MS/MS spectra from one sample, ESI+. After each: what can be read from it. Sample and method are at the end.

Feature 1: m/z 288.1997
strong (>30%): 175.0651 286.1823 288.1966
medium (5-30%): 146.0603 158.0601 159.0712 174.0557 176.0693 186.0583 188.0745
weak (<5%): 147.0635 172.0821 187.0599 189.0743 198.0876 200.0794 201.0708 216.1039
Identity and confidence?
Tentative composition C18H26NO2+. Elutes at 502 s.

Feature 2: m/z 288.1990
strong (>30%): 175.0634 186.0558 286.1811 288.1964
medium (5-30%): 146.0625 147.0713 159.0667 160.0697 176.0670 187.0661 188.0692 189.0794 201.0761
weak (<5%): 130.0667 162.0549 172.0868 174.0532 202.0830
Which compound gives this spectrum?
Likely calcium adduct ion: CaC17H30N+. Elutes at 505 s.

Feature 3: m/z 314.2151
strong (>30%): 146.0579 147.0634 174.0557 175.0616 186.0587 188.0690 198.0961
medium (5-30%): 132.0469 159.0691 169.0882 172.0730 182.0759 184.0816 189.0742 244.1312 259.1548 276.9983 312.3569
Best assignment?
Tentative composition C20H28NO2+. This scan alone may not settle the call. Elutes at 505 s.

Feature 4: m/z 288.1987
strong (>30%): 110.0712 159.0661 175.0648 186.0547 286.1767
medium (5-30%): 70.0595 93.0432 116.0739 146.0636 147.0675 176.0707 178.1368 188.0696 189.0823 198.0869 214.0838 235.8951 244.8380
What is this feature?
Composition C18H26NO2+; not identified further. Elutes at 513 s.

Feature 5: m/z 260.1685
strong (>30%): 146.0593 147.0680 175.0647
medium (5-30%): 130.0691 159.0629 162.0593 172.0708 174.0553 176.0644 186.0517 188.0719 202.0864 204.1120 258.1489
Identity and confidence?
Tentatively 2-heptyl-3-hydroxy-4(1H)-Quinolone, CCCCCCCc1nc2ccccc2c(O)c1O (C16H21NO2, [M+H]+). Elutes at 515 s.
Candidates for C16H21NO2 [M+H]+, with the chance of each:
- 2-heptyl-3-hydroxy-4(1H)-Quinolone, CCCCCCCc1nc2ccccc2c(O)c1O 52%
- other 48%
Fragment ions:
- 146.0593 C9H8NO+
- 174.0553 C10H8NO2+
- 188.0719 C11H10NO2+
- 202.0864 C12H12NO2+

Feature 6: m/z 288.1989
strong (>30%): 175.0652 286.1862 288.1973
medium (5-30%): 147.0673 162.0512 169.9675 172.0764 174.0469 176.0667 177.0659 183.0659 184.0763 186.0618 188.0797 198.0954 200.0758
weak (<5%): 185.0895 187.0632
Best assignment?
Tentative composition C18H26NO2+. This scan alone may not settle the call. Elutes at 515 s.

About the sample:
Organism: Pseudomonas aeruginosa
Acquired on: microTOF LC
Study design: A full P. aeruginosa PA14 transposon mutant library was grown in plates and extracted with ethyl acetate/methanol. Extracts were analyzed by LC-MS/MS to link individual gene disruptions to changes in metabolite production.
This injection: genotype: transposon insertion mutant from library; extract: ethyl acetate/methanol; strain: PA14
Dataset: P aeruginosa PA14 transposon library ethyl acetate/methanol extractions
